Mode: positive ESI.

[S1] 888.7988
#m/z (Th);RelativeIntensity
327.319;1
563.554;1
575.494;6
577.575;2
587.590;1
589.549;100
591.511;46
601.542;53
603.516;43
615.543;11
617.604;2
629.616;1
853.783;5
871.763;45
Best ion formula, uncertain: C56H106NO6+. RT = 27.9 min

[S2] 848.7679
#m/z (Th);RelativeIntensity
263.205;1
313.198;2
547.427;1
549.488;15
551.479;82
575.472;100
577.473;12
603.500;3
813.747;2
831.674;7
Best ion formula, uncertain: C53H102NO6+. Some main peaks are unassigned, so the spectrum may be mixed. RT = 27.8 min

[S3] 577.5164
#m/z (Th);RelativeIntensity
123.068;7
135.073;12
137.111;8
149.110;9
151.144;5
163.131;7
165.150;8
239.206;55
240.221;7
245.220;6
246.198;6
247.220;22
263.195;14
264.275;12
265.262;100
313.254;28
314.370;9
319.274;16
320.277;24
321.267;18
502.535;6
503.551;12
Ion formula C37H69O4+; adduct and structure open. This scan alone may not settle the call. RT = 27.8 min

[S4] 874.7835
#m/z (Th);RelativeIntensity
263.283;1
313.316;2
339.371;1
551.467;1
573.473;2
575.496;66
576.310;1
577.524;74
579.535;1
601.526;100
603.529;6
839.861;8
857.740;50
Ion formula C55H104NO6+; adduct and structure open. RT = 27.8 min

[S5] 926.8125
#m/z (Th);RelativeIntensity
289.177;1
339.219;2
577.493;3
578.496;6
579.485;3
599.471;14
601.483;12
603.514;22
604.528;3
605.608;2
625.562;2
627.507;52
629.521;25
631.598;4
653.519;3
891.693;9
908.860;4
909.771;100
Ion formula C59H108NO6+; adduct and structure open. This scan alone may not settle the call. RT = 27.8 min

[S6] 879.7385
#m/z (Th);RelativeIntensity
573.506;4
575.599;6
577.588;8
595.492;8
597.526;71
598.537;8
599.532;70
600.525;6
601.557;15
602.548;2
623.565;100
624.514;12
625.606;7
Ion formula C55H100NaO6+; adduct and structure open. This scan alone may not settle the call. RT = 27.9 min

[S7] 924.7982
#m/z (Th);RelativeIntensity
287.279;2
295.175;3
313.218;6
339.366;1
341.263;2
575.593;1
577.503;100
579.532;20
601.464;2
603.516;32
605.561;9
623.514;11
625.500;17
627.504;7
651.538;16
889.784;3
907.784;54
Best ion formula, uncertain: C59H106NO6+. RT = 27.8 min

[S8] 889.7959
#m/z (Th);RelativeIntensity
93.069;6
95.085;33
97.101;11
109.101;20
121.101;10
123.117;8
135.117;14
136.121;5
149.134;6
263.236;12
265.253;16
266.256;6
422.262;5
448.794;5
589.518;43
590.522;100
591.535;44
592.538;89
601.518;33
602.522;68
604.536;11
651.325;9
Best ion formula, uncertain: C55H105N2O6+. Another ion of the same compound would help confirm this. Estimated probability 0.78. RT = 27.8 min.
Peak formulas, by exact mass: 601.518 C39H69O4+ | 591.535 C38H71O4+ | 589.518 C38H69O4+ | 265.253 C18H33O+ | 263.236 C18H31O+ | 135.117 C10H15+ | 123.117 C9H15+ | 121.101 C9H13+ | 109.101 C8H13+ | 97.101 C7H13+ | 95.085 C7H11+ | 93.069 C7H9+

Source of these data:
Source: Homo sapiens
Acquired on: LTQ Velos ETD
Method: LC-MS/MS lipidomics positive mode
Material: blood plasma
Clinical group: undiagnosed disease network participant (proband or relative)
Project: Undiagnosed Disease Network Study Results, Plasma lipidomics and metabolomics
